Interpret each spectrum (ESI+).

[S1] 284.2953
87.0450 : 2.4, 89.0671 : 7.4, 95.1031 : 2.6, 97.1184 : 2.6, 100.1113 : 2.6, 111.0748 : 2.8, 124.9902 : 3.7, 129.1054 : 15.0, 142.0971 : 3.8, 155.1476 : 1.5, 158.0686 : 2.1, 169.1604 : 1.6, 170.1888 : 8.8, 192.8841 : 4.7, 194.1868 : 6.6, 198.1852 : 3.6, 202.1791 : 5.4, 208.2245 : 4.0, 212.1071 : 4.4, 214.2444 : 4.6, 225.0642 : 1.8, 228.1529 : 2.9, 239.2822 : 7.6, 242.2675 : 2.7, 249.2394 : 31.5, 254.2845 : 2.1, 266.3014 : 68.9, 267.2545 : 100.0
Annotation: Tentative composition C18H38NO+. Some main peaks are unassigned, so the spectrum may be mixed. It comes off at 25.9 min.

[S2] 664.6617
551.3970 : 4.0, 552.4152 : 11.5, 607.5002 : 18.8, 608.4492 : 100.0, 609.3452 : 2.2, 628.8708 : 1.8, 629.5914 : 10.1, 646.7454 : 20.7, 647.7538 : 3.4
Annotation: Ion formula C43H86NO3+; adduct and structure open. A better scan would help confirm this. Some main peaks are unassigned, so the spectrum may be mixed. It comes off at 25.9 min.

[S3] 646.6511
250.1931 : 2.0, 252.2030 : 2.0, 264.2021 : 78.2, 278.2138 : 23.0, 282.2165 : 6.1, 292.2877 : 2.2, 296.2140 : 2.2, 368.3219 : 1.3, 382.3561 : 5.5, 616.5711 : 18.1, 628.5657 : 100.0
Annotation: Ion formula C43H84NO2+; adduct and structure open. A better scan would help confirm this. Some main peaks are unassigned, so the spectrum may be mixed. It comes off at 25.9 min.

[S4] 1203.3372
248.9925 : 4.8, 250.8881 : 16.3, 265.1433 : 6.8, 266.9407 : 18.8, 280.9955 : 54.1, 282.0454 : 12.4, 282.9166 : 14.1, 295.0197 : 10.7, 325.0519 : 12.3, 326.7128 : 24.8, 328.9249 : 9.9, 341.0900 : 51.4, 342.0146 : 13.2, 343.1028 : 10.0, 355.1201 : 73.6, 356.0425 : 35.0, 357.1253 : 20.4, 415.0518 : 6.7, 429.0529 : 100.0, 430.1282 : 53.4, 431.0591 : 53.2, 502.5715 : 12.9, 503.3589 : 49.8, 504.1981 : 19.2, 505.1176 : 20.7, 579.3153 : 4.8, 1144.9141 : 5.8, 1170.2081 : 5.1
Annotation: Reads as siloxane background ion. A better scan would help confirm this. (p = 0.93). It comes off at 26.0 min.

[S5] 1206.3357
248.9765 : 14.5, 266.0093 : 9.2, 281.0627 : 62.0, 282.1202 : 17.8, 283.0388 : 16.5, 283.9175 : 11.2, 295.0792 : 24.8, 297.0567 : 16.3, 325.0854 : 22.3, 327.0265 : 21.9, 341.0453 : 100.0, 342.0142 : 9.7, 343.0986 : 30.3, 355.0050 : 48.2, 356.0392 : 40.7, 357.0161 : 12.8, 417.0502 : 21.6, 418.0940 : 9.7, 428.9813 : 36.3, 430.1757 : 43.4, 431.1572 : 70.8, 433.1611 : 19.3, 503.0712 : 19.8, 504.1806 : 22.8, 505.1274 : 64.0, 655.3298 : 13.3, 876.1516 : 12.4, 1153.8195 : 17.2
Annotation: Reads as siloxane background ion. A better scan would help confirm this. (p = 0.93). It comes off at 26.0 min.

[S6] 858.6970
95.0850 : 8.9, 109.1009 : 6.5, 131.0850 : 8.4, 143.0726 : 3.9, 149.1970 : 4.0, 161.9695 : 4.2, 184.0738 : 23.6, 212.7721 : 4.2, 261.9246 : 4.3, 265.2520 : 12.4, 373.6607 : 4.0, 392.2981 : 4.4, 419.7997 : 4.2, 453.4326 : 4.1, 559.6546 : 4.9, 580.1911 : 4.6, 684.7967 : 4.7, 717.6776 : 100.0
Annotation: Ion formula C49H97NO8P+; adduct and structure open. A better scan would help confirm this. (p = 0.98). It comes off at 26.1 min.

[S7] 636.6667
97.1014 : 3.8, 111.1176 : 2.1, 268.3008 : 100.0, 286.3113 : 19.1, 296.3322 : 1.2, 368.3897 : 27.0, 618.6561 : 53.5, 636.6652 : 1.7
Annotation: Fragment formulas: 618.6561 C42H84NO+, 368.3897 C24H50NO+, 286.3113 C18H40NO+, 268.3008 C18H38N+. [M+H]+ of C42H85NO2; a weak lead is N-[(2S,3R)-3-hydroxyoctadecan-2-yl]tetracosanamide, CCCCCCCCCCCCCCCCCCCCCCCC(=O)NC(C)C(O)CCCCCCCCCCCCCCC or something close to it. (p = 0.53). It comes off at 26.2 min.
Possible structures for C42H85NO2 [M+H]+ (probability): N-[(2S,3R)-3-hydroxyoctadecan-2-yl]tetracosanamide, CCCCCCCCCCCCCCCCCCCCCCCC(=O)NC(C)C(O)CCCCCCCCCCCCCCC (0.53) | N-(1-hydroxyoctadecan-2-yl)tetracosanamide, CCCCCCCCCCCCCCCCCCCCCCCC(=O)NC(CO)CCCCCCCCCCCCCCCC (0.05) | not listed (0.42)

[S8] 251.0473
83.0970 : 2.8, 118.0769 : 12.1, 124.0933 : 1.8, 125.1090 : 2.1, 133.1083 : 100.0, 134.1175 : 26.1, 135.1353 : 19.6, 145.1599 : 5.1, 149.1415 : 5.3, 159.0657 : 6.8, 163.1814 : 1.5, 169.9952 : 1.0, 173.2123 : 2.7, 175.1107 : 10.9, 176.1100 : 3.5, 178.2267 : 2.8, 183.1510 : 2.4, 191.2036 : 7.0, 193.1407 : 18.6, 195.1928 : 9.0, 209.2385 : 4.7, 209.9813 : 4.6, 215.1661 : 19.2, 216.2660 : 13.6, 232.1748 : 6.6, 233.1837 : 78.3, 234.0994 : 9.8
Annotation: Not annotated. It comes off at 26.2 min.

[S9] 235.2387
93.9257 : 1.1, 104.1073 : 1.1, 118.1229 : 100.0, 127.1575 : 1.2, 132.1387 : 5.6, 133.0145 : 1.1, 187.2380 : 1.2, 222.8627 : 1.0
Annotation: Tentative composition C12H31N2O2+. (p = 0.81). It comes off at 26.3 min.

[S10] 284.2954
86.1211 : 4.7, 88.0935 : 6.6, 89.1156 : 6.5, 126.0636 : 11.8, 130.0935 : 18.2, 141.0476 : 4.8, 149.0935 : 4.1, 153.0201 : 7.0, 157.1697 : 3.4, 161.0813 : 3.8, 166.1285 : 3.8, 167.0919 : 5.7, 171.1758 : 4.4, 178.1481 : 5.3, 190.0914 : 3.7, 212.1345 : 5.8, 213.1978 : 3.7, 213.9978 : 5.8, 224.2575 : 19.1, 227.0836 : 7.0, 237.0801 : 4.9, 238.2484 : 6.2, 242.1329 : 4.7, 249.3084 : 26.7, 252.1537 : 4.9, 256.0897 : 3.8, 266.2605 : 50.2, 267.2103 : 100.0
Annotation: Tentative composition C18H38NO+. Some main peaks are unassigned, so the spectrum may be mixed. It comes off at 26.5 min.

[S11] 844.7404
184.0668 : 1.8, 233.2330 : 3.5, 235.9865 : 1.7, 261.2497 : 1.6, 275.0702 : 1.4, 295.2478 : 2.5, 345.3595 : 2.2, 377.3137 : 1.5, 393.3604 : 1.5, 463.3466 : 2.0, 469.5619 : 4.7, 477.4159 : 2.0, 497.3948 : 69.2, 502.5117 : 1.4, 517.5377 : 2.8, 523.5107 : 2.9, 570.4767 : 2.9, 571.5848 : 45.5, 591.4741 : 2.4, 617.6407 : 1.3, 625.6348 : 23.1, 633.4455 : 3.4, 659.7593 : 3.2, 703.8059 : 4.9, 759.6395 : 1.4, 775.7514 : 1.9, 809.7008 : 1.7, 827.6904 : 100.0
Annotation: Tentative composition C53H98NO6+. Some main peaks are unassigned, so the spectrum may be mixed. It comes off at 26.5 min.

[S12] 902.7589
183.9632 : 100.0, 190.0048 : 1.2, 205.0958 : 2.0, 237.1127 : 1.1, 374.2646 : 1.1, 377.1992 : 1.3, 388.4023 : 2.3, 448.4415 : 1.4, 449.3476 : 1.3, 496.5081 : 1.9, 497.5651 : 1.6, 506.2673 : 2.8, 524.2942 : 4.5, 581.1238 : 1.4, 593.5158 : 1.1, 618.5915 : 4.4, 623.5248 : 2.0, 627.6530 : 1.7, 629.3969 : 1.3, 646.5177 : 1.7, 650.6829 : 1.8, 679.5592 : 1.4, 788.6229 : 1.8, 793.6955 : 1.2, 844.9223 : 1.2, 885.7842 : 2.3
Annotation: Tentative composition C52H105NO8P+. A better scan would help confirm this. It comes off at 26.7 min.

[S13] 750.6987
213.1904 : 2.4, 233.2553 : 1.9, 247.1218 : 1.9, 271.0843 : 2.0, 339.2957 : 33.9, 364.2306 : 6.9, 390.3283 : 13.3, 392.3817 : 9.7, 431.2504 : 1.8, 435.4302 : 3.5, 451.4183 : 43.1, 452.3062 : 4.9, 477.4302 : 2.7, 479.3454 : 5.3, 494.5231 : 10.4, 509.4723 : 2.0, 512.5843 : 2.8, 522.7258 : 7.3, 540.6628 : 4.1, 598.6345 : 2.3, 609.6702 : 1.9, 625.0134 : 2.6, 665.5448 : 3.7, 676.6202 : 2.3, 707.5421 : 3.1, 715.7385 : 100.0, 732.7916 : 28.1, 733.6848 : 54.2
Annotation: Tentative composition C47H92NO5+. Some main peaks are unassigned, so the spectrum may be mixed. It comes off at 26.7 min.

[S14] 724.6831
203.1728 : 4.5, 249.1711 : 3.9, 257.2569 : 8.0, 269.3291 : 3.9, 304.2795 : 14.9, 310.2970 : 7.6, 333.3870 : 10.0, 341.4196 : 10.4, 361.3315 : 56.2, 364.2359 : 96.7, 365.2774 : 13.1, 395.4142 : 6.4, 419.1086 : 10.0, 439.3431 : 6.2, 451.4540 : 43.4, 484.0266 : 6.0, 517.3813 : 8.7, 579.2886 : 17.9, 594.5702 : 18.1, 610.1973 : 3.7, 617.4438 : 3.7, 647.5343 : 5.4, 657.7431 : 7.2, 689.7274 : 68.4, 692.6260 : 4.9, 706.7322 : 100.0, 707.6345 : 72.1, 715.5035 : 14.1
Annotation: Tentative composition C45H90NO5+. Some main peaks are unassigned, so the spectrum may be mixed. It comes off at 26.7 min.

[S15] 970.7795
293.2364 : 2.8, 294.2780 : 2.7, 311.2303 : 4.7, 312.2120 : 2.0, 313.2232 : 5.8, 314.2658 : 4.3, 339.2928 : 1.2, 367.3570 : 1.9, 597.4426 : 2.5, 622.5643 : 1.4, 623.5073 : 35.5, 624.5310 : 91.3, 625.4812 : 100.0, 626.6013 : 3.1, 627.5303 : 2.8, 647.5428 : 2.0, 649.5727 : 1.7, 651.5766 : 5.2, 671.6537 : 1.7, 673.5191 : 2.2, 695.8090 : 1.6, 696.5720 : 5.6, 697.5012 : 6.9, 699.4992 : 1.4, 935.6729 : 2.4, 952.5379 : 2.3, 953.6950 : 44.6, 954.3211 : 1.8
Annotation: Tentative composition C63H102NO6+. The selected precursor is its M+2 isotope peak. It comes off at 26.8 min.

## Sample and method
Organism: Homo sapiens
Mass spectrometer: LTQ Orbitrap Velos
This injection: treatment: mock infection; strain: HEK293T-ACE2; material: cells
Dataset: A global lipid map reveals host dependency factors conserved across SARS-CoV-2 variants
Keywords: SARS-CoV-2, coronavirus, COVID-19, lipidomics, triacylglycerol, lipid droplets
